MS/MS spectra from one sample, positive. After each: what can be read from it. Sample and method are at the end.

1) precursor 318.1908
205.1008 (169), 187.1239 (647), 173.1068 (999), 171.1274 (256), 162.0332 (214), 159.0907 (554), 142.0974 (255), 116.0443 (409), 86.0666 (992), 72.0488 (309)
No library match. Formula: undetermined. Fragments with one fitting formula: 173.1068 C11H13N2+, 142.0974 C6H12N3O+. Elutes at 124 s.

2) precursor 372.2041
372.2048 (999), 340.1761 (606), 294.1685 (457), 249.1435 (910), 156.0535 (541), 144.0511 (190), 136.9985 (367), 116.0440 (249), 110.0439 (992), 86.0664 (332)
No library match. Formula: undetermined. Neutral losses: CH4O to 340.1761. Elutes at 74 s.

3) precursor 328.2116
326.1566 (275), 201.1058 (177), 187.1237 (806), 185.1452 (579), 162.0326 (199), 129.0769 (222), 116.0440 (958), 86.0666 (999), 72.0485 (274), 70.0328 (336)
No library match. Formula: undetermined. Elutes at 119 s.

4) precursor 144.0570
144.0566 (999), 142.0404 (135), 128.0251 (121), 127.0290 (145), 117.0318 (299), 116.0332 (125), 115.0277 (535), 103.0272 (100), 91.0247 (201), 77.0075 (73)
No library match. Formula: undetermined. Neutral losses: NH3 to 127.0290. Elutes at 73 s.

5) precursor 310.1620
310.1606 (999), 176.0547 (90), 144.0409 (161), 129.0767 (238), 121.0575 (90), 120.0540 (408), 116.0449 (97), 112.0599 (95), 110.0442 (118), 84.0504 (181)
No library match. Formula: undetermined. Elutes at 113 s.

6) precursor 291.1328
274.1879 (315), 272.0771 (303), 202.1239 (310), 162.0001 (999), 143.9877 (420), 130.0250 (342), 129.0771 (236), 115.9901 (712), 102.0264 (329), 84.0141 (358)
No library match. Formula: undetermined. Elutes at 161 s.

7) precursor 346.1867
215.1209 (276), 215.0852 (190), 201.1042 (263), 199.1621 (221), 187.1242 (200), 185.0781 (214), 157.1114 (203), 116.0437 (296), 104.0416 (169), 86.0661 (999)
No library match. Formula: undetermined. Elutes at 105 s.

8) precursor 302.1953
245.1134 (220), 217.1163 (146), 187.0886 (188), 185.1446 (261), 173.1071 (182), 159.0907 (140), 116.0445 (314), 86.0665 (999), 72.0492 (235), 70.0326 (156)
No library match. Formula: undetermined. Fragments with one fitting formula: 173.1071 C11H13N2+. Elutes at 52 s.

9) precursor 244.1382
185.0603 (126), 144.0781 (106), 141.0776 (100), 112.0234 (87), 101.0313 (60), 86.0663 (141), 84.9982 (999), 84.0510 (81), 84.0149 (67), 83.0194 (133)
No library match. Formula candidates: C12H22NO2S+ (30% of fragment height). Elutes at 43 s.

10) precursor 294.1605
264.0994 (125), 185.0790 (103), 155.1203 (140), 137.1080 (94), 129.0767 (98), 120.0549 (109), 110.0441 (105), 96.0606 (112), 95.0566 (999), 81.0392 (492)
Tentative composition C18H20N3O+. Some main peaks are unassigned, so the spectrum may be mixed. Elutes at 159 s.

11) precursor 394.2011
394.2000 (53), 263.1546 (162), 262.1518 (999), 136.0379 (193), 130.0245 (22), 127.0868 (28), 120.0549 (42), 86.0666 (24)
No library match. Formula candidates: C16H32N3O6S+ (70% of fragment height). Elutes at 162 s.

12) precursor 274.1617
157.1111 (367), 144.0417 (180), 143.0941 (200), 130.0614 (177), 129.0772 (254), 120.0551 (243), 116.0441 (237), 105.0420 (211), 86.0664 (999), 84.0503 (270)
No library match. Formula: undetermined. Fragments with one fitting formula: 120.0551 C6H6N3+. Elutes at 41 s.

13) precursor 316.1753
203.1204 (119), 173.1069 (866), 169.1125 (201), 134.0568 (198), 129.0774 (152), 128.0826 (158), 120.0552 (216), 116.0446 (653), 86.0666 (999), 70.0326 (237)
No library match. Formula: undetermined. Fragments with one fitting formula: 173.1069 C11H13N2+, 120.0552 C6H6N3+. Elutes at 89 s.

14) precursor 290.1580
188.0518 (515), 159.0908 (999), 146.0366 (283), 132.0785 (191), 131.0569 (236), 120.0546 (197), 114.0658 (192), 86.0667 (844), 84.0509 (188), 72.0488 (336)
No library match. Formula: undetermined. Fragments with one fitting formula: 114.0658 C4H8N3O+. Elutes at 44 s.

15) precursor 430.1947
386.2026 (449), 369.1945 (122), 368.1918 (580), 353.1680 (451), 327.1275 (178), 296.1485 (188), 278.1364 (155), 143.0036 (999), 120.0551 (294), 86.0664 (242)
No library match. Formula: undetermined. Neutral losses: CO2 to 386.2026. Fragments with one fitting formula: 120.0551 C6H6N3+. Elutes at 155 s.

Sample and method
Organism or sample type: Suillus umbonatus
MS platform: impact HD
Material: mushroom fruiting body tissue
Setting: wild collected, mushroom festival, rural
Extract: methanol
Project: Mount Pisgah Mushrooms 2019 Samples
